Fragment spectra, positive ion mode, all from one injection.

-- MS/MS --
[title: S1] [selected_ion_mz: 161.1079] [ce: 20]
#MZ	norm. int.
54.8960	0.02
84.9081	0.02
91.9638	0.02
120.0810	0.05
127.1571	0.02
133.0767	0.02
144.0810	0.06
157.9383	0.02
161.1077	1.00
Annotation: Best ion formula, uncertain: C10H13N2+. This scan alone may not settle the call.
Peak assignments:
  161.1077 C10H13N2+ (precursor)
  144.0810 C10H10N+
  133.0767 C8H9N2+
  120.0810 C8H10N+

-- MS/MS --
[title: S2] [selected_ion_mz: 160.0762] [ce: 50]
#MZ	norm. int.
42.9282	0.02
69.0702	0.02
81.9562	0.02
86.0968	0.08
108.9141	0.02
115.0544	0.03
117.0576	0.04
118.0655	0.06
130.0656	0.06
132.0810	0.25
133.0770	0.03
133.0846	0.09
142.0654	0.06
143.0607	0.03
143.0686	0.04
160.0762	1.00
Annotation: [M+H]+ of C10H9NO; best candidate, uncertain: Indole-3-acetaldehyde, O=CCc1c[nH]c2ccccc12.
Candidates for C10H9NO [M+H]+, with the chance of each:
  Indole-3-acetaldehyde, O=CCc1c[nH]c2ccccc12, p=55%
  other, p=45%
Peak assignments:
  160.0762 C10H10NO+ (precursor)
  142.0654 C10H8N+
  132.0810 C9H10N+
  130.0656 C9H8N+
  118.0655 C8H8N+
  117.0576 C8H7N+•
  115.0544 C9H7+

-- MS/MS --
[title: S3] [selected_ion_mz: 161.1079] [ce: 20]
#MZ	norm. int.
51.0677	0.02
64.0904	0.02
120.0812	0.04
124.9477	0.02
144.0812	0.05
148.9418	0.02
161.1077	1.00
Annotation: Best ion formula, uncertain: C10H13N2+. This scan alone may not settle the call.
Peak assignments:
  161.1077 C10H13N2+ (precursor)
  144.0812 C10H10N+
  120.0812 C8H10N+

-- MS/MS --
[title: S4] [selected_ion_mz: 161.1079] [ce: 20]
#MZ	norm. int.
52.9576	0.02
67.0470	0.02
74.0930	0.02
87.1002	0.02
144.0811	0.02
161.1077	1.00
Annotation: Best ion formula, uncertain: C10H13N2+. This scan alone may not settle the call.

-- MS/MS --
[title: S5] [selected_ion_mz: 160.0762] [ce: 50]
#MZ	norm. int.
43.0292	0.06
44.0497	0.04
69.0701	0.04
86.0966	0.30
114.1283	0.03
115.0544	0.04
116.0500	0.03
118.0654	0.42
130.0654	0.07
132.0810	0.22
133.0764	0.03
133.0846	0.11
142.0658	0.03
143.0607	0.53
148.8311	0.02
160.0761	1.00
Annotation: C10H10NO+; most likely C10H9NO as [M+H]+. No structure assigned.

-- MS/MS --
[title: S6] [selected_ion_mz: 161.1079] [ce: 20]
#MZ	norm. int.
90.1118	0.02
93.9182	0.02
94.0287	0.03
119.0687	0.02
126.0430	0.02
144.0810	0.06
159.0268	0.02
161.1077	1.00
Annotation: Best ion formula, uncertain: C10H13N2+. This scan alone may not settle the call.

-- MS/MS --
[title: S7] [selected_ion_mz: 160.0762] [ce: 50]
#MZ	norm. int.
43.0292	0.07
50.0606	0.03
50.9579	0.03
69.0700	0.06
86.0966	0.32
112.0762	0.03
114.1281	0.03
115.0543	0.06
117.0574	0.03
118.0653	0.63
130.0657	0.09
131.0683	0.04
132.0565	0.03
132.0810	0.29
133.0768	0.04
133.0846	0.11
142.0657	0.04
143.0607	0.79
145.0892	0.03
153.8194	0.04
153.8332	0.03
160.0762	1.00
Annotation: C10H10NO+; most likely C10H9NO as [M+H]+. No structure assigned.

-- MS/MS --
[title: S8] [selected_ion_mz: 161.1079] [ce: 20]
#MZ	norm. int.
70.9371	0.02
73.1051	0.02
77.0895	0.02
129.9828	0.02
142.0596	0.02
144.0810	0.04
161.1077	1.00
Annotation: Best ion formula, uncertain: C10H13N2+. This scan alone may not settle the call.

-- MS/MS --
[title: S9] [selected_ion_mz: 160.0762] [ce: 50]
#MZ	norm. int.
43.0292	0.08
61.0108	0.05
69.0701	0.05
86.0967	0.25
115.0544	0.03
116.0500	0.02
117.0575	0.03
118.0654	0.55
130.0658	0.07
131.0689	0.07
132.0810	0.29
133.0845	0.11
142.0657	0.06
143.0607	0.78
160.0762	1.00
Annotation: C10H10NO+; most likely C10H9NO as [M+H]+. No structure assigned.

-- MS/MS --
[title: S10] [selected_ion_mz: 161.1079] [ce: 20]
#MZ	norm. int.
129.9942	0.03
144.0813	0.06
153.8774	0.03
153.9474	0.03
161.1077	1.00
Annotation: Best ion formula, uncertain: C10H13N2+. This scan alone may not settle the call.

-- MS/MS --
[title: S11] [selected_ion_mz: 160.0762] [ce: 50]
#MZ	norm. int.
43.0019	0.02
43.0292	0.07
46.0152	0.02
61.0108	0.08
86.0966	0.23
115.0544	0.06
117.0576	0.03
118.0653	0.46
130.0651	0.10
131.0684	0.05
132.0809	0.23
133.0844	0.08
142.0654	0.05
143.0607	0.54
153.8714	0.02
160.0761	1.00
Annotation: C10H10NO+; most likely C10H9NO as [M+H]+. No structure assigned.

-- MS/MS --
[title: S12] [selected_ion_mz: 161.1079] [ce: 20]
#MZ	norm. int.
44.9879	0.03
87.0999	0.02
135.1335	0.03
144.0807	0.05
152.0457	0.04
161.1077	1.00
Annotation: Best ion formula, uncertain: C10H13N2+. This scan alone may not settle the call.

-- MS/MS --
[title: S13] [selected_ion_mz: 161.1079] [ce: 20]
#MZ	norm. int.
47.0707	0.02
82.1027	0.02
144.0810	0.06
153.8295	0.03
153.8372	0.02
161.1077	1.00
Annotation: Best ion formula, uncertain: C10H13N2+. This scan alone may not settle the call.

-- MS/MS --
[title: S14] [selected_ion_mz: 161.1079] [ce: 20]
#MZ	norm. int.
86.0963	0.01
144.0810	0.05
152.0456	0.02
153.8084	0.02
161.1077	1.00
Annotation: Best ion formula, uncertain: C10H13N2+. This scan alone may not settle the call.
Candidates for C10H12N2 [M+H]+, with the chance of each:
  Anatabine, C1=CCC(c2cccnc2)NC1, p=11%
  Tryptamine, NCCc1c[nH]c2ccccc12, p=3%
  other, p=86%
Peak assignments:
  161.1077 C10H13N2+ (precursor)
  144.0810 C10H10N+

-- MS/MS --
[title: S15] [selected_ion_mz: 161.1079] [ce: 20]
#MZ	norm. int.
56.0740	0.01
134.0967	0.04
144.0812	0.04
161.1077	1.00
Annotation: C10H13N2+; most likely C10H12N2 as [M+H]+. No structure assigned. This scan alone may not settle the call.
Peak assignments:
  161.1077 C10H13N2+ (precursor)
  144.0812 C10H10N+
  134.0967 C9H12N+

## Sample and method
Organism or sample type: Bacteroides uniformis
Instrument: Thermo Orbitrap Exploris 480
Material: culture supernatant
Strain: strain F4
Medium: tryptic soy broth
Run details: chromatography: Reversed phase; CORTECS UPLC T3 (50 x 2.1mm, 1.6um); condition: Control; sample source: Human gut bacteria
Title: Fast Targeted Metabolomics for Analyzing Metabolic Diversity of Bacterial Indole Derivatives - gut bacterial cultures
